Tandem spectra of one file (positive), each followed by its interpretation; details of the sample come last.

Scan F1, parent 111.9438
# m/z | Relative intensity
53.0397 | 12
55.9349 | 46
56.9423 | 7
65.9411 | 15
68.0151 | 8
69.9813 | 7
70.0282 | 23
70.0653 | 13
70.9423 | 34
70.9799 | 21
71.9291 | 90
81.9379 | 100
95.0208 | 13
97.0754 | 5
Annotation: Likely inorganic or metal-containing ion. Elutes at 6.4 min.

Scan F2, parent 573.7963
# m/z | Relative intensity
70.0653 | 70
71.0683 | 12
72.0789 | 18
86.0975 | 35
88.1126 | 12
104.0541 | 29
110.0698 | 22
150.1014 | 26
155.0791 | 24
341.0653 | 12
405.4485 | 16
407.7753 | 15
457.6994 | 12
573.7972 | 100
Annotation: Fragments with one fitting formula: 88.1126 C5H14N+, 86.0975 C5H12N+, 70.0653 C4H8N+. No formula scored well. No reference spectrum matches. Elutes at 6.4 min.

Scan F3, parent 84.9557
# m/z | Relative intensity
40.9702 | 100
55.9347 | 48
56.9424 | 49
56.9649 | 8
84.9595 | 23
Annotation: Likely inorganic or metal-containing ion. Elutes at 6.5 min.

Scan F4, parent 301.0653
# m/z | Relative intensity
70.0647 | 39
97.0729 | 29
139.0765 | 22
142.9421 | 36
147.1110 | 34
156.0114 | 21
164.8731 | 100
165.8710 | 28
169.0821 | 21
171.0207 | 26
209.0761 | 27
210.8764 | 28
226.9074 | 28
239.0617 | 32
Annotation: Fragments with one fitting formula: 70.0647 C4H8N+. No formula scored well. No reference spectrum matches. Elutes at 6.5 min.

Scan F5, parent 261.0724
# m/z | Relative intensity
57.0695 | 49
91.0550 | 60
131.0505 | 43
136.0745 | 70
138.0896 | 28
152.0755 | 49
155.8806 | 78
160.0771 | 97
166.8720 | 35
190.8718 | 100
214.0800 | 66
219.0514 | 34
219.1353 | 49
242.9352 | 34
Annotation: Fragments with one fitting formula: 91.0550 C7H7+, 57.0695 C4H9+. No formula scored well. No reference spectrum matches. Elutes at 6.5 min.

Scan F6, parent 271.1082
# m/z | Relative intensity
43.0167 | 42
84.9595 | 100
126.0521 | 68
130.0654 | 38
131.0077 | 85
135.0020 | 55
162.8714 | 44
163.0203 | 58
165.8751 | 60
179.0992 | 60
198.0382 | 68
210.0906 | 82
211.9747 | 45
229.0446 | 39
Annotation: Fragments with one fitting formula: 130.0654 C9H8N+, 43.0167 C2H3O+. No formula scored well. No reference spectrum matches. Elutes at 6.6 min.

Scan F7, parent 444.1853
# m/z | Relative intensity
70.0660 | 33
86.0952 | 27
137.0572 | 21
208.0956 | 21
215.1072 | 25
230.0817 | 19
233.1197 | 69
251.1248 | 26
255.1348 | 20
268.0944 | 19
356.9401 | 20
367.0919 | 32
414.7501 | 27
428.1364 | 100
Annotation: Fragments with one fitting formula: 86.0952 C5H12N+, 70.0660 C4H8N+. No formula scored well. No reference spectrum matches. Elutes at 6.6 min.

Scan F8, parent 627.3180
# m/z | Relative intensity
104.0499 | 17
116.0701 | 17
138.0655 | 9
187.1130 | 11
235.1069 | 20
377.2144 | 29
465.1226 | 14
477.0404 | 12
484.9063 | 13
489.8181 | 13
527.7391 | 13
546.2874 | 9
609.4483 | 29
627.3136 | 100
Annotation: Fragments with one fitting formula: 138.0655 C6H8N3O+, 116.0701 C5H10NO2+, 104.0499 C7H6N+. No formula scored well. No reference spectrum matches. Elutes at 6.7 min.

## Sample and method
Sample origin: Homo sapiens
MS platform: 6545 Q-TOF LC/MS
Study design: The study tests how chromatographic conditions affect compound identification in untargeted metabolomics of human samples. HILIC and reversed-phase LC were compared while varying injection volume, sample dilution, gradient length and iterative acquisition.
Dose: 5 uL injection
Method: reversed-phase LC
Project: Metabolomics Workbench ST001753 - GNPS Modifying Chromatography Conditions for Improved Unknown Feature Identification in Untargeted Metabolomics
